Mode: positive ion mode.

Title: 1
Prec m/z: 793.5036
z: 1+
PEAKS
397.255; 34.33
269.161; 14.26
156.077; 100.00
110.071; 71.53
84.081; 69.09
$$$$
Tentative composition C36H65N12O8+. Likely class: Polypeptides. Estimated probability 0.87. Eluted at 14.5 min. CE 50.

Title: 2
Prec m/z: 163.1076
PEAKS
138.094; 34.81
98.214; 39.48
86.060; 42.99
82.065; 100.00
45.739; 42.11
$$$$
C6H15N2O3+; most likely C6H14N2O3 as [M+H]+. No structure assigned. Estimated probability 0.85. Eluted at 14.5 min. CE 50.
Ranked candidates for C6H14N2O3 [M+H]+: Bacillosamine, CC1OC(O)C(N)C(O)C1N, p=8%; 5-hydroxylysine, NCC(O)CCC(N)C(=O)O, p=4%; not listed, p=88%

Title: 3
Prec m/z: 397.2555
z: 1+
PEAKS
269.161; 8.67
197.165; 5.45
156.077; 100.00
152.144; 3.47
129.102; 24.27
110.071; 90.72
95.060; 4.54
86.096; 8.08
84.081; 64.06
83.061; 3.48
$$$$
Tentatively CC(C)CC(NC(=O)C(Cc1cnc[nH]1)NC(=O)C(N)CCCCN)C(=O)O or a related isomer (C18H32N6O4, [M+H]+). Likely class: Polypeptides. Estimated probability 0.53. Eluted at 14.5 min. CE 50.

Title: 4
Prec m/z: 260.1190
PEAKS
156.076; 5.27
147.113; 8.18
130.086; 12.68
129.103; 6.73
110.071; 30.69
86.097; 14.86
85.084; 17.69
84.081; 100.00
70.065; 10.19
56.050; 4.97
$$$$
By mass alone: 147.113 C6H15N2O2+, 129.103 C6H13N2O+, 110.071 C5H8N3+, 70.065 C4H8N+. Possible markers: 110.071 (histidine immonium). The spectrum may be mixed. Eluted at 14.5 min. CE 50.

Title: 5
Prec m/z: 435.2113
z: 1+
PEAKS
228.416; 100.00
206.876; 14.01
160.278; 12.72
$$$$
The ion is C18H32KN6O4+. Another ion of the same compound would help confirm this. Much of the strong signal is not assigned to this ion. Eluted at 14.5 min. CE 50.

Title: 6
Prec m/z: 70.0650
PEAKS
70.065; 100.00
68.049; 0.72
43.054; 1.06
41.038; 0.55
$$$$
The ion is C4H8N+. Estimated probability 0.99. Eluted at 14.5 min. CE 50.

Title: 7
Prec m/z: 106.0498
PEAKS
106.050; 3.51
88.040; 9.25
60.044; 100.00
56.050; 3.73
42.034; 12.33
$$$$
Likely SERINE, NC(CO)C(=O)O (C3H7NO3, [M+H]+). Likely class: Carboxylic acids and derivatives. Estimated probability 0.72. Eluted at 14.5 min. CE 50.
Ranked candidates for C3H7NO3 [M+H]+: SERINE, NC(CO)C(=O)O, p=72%; not listed, p=28%

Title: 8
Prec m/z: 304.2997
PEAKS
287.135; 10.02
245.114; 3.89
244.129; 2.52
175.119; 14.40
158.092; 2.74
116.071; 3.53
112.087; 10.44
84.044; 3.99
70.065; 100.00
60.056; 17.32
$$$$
Tentatively Benzododecinium, CCCCCCCCCCCC[N+](C)(C)Cc1ccccc1 or a related isomer (C21H38N, [M]+). Estimated probability 0.68. The spectrum may be mixed. Eluted at 14.5 min. CE 50.
Ranked candidates for C21H38N [M]+: Benzododecinium, CCCCCCCCCCCC[N+](C)(C)Cc1ccccc1, p=68%; not listed, p=32%

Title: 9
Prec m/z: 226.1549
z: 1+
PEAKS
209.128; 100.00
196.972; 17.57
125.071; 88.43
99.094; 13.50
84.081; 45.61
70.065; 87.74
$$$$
C11H20N3O2+; most likely C11H19N3O2 as [M+H]+. No structure assigned. Likely class: Carboxylic acids and derivatives. Estimated probability 0.81. Eluted at 14.5 min. CE 50.
Ranked candidates for C11H19N3O2 [M+H]+: NCCCCC1NC(=O)C2CCCN2C1=O, p=30%; not listed, p=70%

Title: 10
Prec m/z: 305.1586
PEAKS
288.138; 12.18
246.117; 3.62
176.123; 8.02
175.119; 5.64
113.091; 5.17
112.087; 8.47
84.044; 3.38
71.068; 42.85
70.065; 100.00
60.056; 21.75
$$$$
By mass alone: 112.087 C5H10N3+, 70.065 C4H8N+. Possible markers: 70.065 (proline immonium). The spectrum may be mixed. Eluted at 14.5 min. CE 50.

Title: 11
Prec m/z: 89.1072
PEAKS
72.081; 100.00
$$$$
[M+H]+ of C4H12N2; best candidate, uncertain: Putrescine, NCCCCN. Likely class: Organonitrogen compounds. Estimated probability 0.66. Eluted at 14.5 min. CE 50.
Ranked candidates for C4H12N2 [M+H]+: Putrescine, NCCCCN, p=66%; N-Ethylethylenediamine, CCNCCN, p=11%; not listed, p=23%

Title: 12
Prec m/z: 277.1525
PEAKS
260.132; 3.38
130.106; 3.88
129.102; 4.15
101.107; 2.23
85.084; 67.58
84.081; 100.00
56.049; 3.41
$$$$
Tentative composition C13H22N2NaO3+. Another ion of the same compound would help confirm this. Estimated probability 0.82. The spectrum may be mixed. Eluted at 14.5 min. CE 50.

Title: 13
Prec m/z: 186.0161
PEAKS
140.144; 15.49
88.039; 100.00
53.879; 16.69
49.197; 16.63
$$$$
[M+H]+ of C3H8NO6P; best candidate, uncertain: O-phosphoserine, NC(COP(=O)(O)O)C(=O)O. Estimated probability 0.65. Eluted at 14.5 min. CE 50.
Ranked candidates for C3H8NO6P [M+H]+: O-phosphoserine, NC(COP(=O)(O)O)C(=O)O, p=65%; not listed, p=35%

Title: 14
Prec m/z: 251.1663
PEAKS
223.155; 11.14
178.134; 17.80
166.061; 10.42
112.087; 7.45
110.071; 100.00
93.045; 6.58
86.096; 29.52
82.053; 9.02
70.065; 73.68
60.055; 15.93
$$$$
No annotation. The spectrum may be mixed. Eluted at 14.6 min. CE 50.

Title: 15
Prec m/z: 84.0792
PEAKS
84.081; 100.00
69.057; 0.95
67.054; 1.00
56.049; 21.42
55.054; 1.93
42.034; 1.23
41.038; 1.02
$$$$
C5H10N+; most likely C5H9N as [M+H]+. No structure assigned. Estimated probability 0.87. Eluted at 14.6 min. CE 50.
Ranked candidates for C5H9N [M+H]+: Pentanenitrile, CCCCC#N, p=11%; 2-ethyl-3-methyl-2H-azirine, CCC1N=C1C, p=5%; 2-Methylbutyronitrile, CCC(C)C#N, p=5%; not listed, p=79%

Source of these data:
MS platform: Thermo Orbitrap Exploris 240
Run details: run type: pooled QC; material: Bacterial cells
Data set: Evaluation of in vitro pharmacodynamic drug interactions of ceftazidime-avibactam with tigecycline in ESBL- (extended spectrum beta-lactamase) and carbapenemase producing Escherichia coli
